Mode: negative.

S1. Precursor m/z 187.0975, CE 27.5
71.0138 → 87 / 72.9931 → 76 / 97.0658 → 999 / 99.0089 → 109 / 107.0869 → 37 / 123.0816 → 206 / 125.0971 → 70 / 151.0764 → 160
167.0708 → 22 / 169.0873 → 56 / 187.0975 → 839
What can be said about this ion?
Tentatively the lipid FA 9:1;O2 (C9H16O4, [M-H]-). (p = 0.58).
Peak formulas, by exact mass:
  187.0975 = C9H15O4- (precursor)
  169.0873 = C9H13O3- (loss of H2O)
  151.0764 = C9H11O2- (loss of 2 H2O)
  125.0971 = C8H13O- (loss of CH2O3)
  123.0816 = C8H11O- (loss of CH2O2 + H2O)
  99.0089 = C4H3O3- (loss of C5H12O)
  97.0658 = C6H9O- (loss of C3H6O3)
  72.9931 = C2HO3-
  71.0138 = C3H3O2-

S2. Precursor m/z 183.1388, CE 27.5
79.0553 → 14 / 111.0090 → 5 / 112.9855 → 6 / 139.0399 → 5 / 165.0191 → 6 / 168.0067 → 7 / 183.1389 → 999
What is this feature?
Likely formula C11H20O2 ([M-H]-, ion C11H19O2-).

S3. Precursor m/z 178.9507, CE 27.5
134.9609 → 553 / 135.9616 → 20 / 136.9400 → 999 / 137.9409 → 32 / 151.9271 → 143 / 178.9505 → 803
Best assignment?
Likely inorganic or metal-containing ion. (p = 0.80).

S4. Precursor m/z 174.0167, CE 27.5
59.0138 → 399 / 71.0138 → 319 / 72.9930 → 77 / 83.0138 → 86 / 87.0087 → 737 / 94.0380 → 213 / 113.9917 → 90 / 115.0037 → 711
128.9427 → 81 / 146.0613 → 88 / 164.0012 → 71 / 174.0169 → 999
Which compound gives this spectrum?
By mass alone: 115.0037 C4H3O4-, 83.0138 C4H3O2-, 72.9930 C2HO3-, 71.0138 C3H3O2-, 59.0138 C2H3O2-.

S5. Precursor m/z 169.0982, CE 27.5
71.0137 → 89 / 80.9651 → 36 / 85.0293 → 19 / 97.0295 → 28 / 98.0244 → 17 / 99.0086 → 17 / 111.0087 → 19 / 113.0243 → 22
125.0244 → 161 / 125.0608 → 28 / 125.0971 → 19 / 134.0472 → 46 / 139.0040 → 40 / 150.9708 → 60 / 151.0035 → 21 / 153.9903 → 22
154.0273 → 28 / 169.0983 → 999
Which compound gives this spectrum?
Best ion formula, uncertain: C8H13N2O2-.

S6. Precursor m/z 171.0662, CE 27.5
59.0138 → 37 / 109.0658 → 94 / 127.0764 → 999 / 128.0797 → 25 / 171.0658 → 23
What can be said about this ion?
Likely formula C8H12O4 ([M-H]-, ion C8H11O4-). (p = 0.89).
Peak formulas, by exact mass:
  171.0658 = C8H11O4- (precursor)
  127.0764 = C7H11O2- (loss of CO2)
  109.0658 = C7H9O- (loss of CH2O3)
Possible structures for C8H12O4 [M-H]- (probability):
  1,2-Cyclohexanedicarboxylic acid, O=C(O)C1CCCCC1C(=O)O (0.11)
  none of these (0.89)

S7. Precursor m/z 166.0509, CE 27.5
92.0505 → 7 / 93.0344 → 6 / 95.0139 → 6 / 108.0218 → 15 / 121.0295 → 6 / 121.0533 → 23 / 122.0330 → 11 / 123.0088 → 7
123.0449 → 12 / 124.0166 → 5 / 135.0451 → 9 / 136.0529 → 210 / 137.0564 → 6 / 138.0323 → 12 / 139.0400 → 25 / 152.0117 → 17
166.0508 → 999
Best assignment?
Likely formula C8H9NO3 ([M-H]-, ion C8H8NO3-).

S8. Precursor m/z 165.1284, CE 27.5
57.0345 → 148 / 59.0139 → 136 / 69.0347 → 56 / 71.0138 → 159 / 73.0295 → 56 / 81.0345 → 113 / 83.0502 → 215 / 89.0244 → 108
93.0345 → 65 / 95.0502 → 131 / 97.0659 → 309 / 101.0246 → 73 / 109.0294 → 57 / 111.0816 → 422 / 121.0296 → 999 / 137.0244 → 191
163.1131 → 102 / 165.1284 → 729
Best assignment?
Likely formula C11H18O ([M-H]-, ion C11H17O-).

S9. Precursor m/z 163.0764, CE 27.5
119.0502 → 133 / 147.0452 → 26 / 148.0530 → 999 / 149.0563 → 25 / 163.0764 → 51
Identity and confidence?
Likely formula C10H12O2 ([M-H]-, ion C10H11O2-). Likely class: Phenols. (p = 0.99).
Peak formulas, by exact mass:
  163.0764 = C10H11O2- (precursor)
  148.0530 = C9H8O2-•
  119.0502 = C8H7O- (loss of C2H4O)
Possible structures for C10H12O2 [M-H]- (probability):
  Isoeugenol, CC=Cc1ccc(O)c(OC)c1 (0.24)
  Chavibetol, C=CCc1ccc(OC)c(O)c1 (0.11)
  o-Eugenol, C=CCc1cccc(OC)c1O (0.04)
  none of these (0.61)

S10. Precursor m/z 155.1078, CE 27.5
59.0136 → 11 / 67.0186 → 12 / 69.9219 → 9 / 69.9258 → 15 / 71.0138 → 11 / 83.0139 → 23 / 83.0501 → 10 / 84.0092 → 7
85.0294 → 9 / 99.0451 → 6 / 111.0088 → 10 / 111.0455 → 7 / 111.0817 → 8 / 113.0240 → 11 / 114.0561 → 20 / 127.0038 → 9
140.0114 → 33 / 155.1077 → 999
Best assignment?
Ion formula C9H15O2-; adduct and structure open.

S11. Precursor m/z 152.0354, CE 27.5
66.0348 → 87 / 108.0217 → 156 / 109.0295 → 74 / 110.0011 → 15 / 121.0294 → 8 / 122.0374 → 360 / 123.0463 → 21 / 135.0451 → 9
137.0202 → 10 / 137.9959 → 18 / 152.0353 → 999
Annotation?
Ion formula C7H6NO3-; adduct and structure open.

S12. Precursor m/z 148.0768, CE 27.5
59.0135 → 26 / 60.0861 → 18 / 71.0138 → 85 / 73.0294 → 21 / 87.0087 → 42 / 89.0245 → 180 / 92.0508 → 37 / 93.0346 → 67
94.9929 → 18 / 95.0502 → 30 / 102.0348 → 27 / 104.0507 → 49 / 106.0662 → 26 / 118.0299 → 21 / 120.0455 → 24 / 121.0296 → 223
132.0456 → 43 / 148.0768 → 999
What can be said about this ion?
Best ion formula, uncertain: C9H10NO-.

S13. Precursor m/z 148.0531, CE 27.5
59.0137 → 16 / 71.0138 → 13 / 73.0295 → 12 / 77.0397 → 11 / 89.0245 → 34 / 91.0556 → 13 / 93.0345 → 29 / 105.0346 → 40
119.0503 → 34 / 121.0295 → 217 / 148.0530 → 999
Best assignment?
By mass alone: 93.0345 C6H5O-, 91.0556 C7H7-, 77.0397 C6H5-.

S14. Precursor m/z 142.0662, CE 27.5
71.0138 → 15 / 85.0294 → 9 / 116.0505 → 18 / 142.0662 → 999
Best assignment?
Likely formula C10H9N ([M-H]-, ion C10H8N-).

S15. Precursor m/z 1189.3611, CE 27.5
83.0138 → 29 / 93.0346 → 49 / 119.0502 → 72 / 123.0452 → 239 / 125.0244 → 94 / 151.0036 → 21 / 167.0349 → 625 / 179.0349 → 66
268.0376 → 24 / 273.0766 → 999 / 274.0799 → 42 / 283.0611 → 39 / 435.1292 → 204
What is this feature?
By mass alone: 125.0244 C6H5O3-, 123.0452 C7H7O2-.

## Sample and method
Source given for the study: Robinia pseudoacacia
Mass spectrometer: Q Exactive
Data set: Reference metabolome of Robinia pseudoacacia, several tissues, redundant spectra removed
